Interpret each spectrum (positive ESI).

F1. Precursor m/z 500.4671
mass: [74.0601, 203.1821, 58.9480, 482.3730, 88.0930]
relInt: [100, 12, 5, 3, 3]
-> Best ion formula, uncertain: C30H62NO4+. Confidence 0.51. Retention time: 2711 s.
Assigned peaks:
74.0601 C3H8NO+

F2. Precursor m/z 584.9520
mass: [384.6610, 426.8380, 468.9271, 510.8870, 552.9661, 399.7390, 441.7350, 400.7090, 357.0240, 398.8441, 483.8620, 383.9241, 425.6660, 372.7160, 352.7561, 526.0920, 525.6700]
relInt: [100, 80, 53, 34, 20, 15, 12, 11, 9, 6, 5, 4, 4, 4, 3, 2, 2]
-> Likely inorganic or metal-containing ion. Confidence 0.65. Retention time: 2711 s.

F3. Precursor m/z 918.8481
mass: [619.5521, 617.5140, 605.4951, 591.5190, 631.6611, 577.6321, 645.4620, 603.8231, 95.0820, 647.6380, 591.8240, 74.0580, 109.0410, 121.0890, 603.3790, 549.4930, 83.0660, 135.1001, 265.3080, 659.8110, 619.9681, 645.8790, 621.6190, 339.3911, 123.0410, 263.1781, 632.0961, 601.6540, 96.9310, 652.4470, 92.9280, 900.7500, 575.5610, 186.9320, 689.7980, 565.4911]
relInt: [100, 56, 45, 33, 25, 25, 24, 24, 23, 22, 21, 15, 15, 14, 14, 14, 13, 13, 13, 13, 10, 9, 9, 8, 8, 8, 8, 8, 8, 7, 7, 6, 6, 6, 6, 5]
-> Best ion formula, uncertain: C58H112NO6+. Retention time: 2711 s.

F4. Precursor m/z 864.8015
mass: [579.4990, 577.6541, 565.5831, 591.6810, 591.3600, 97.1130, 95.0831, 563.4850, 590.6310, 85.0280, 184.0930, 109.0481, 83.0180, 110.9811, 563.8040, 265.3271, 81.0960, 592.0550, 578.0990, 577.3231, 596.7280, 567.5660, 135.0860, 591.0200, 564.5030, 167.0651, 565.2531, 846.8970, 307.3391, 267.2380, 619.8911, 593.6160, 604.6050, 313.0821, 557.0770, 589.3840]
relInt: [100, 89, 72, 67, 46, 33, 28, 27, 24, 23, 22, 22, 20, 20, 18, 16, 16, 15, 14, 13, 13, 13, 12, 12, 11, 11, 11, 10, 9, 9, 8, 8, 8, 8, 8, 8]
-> Best ion formula, uncertain: C54H106NO6+. Retention time: 2711 s.

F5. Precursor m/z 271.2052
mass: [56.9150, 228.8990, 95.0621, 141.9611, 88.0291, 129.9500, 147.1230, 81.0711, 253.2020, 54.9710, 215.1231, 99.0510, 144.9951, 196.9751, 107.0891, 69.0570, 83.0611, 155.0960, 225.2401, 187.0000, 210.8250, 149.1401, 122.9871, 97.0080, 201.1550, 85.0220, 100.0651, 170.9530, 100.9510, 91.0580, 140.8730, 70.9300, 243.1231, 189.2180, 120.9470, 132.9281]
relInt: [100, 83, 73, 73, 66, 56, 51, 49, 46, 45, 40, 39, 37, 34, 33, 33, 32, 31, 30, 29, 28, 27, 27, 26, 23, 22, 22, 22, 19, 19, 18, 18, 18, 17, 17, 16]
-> No annotation. Retention time: 2711 s.

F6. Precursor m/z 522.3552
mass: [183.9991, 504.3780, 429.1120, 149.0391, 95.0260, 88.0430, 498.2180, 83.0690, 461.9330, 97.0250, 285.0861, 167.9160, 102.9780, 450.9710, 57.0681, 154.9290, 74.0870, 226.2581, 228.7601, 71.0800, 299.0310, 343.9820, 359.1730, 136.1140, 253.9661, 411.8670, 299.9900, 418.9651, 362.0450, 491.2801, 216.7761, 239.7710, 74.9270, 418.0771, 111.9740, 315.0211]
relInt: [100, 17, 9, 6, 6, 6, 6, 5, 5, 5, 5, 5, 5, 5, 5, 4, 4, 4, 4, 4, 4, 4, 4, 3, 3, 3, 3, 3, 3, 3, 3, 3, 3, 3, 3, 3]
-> Best ion formula, uncertain: C26H53NO7P+. Confidence 0.66. Retention time: 2711 s.
Assigned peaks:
183.9991 C3H7NO6P+

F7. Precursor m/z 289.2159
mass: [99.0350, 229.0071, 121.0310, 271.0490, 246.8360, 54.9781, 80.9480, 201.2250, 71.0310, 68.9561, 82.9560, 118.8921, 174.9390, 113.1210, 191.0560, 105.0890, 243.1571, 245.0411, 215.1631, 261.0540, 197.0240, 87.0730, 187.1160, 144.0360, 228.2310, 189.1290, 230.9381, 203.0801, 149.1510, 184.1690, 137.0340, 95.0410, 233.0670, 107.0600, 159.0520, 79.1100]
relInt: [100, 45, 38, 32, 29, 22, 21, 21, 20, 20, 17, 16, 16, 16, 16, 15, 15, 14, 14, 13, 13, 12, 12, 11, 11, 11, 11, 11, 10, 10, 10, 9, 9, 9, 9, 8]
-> No annotation. Retention time: 2712 s.

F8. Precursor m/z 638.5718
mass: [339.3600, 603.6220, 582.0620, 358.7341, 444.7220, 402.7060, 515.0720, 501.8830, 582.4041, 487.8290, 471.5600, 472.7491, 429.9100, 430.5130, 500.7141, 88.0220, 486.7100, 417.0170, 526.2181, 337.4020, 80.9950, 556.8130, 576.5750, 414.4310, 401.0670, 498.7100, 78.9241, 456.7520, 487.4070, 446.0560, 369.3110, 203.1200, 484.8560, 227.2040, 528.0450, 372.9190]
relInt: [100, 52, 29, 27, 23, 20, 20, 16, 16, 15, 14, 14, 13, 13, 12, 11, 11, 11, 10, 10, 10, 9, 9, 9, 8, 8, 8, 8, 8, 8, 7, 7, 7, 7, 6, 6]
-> Best ion formula, uncertain: C39H76NO5+. Retention time: 2712 s.

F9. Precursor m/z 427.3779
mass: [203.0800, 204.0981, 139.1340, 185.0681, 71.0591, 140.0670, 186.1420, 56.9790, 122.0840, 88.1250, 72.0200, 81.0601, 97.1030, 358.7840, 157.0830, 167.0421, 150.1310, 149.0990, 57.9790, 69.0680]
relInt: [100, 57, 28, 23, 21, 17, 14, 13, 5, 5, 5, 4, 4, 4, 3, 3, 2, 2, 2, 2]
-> The ion is C26H51O4+. A better scan would help confirm this. Some main peaks are unassigned, so the spectrum may be mixed. Retention time: 2712 s.

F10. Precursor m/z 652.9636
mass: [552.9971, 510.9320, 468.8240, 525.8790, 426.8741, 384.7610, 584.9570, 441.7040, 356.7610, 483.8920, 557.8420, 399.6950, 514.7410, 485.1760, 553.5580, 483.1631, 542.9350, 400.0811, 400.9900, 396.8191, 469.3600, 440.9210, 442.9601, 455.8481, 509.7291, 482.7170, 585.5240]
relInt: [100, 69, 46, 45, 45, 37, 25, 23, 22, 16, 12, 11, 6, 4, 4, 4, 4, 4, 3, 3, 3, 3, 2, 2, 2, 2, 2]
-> Likely inorganic or metal-containing ion. Confidence 0.65. Retention time: 2712 s.

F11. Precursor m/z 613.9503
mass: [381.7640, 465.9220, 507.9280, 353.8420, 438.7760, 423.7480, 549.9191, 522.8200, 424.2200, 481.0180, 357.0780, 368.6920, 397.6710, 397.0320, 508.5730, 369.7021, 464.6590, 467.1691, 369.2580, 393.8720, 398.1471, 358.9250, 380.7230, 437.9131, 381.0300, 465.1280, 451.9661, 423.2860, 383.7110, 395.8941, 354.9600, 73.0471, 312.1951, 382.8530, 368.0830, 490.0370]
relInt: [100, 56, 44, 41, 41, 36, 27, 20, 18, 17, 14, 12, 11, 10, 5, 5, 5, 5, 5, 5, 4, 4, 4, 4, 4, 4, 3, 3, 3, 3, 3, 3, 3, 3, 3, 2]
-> Likely inorganic or metal-containing ion. Confidence 0.65. Retention time: 2713 s.

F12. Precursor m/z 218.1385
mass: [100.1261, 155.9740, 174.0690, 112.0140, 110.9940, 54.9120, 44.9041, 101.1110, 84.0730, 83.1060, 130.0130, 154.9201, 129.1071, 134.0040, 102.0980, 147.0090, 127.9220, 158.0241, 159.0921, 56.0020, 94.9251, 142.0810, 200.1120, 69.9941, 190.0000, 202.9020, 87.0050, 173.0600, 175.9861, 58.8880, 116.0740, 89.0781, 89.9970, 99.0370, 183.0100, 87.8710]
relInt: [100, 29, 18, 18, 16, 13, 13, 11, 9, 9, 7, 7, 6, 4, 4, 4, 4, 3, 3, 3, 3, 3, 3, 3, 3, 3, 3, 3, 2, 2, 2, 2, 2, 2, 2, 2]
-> Best ion formula, uncertain: C10H20NO4+. Retention time: 2713 s.

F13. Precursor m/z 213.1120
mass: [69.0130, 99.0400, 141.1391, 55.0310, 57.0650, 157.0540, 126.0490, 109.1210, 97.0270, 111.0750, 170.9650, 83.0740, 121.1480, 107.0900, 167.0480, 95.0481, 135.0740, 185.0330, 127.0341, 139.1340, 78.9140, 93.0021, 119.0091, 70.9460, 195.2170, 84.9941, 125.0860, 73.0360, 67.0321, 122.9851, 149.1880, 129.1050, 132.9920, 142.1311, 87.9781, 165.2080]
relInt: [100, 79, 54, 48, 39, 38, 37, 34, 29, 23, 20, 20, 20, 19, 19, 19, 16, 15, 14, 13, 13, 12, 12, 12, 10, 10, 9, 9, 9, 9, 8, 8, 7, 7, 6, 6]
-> Best ion formula, uncertain: C11H17O4+. A better scan would help confirm this. Some main peaks are unassigned, so the spectrum may be mixed. Retention time: 2713 s.

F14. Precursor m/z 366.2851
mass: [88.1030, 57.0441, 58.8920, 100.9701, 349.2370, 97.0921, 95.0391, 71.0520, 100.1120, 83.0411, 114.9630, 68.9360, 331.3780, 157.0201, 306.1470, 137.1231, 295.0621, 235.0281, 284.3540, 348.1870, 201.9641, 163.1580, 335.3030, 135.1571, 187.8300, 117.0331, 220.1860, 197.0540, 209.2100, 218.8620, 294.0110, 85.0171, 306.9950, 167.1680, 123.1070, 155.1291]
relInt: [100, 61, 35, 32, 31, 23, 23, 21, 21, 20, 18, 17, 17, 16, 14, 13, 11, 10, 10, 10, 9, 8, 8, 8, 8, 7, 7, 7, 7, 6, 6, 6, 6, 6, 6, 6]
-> Unassigned. Retention time: 2714 s.

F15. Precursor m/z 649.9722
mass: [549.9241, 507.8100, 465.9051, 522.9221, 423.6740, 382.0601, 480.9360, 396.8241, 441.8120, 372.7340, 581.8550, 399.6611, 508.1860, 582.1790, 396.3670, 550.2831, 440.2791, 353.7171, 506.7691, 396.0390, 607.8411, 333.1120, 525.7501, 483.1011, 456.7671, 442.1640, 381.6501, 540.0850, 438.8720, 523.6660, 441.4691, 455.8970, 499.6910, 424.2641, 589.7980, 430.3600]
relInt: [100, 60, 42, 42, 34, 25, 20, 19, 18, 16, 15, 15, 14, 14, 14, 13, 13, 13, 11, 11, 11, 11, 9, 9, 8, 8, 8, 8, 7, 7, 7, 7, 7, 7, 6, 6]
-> Likely inorganic or metal-containing ion. Confidence 0.65. Retention time: 2714 s.

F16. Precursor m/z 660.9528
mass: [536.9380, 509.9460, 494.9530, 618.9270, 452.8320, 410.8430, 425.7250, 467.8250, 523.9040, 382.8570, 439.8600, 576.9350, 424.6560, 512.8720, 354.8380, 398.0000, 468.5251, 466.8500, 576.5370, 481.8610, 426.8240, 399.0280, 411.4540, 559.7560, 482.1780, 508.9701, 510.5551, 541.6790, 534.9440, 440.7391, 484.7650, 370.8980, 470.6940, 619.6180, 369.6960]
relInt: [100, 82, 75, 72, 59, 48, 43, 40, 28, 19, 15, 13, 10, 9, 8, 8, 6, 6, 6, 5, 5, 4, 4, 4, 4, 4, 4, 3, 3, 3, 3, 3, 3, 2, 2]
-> Likely inorganic or metal-containing ion. Confidence 0.65. Retention time: 2715 s.

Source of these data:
Organism: Homo sapiens
Instrument: Orbitrap Eclipse
Material: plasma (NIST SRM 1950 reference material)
Method: MS/MS in quadrupole linear ion trap
Project: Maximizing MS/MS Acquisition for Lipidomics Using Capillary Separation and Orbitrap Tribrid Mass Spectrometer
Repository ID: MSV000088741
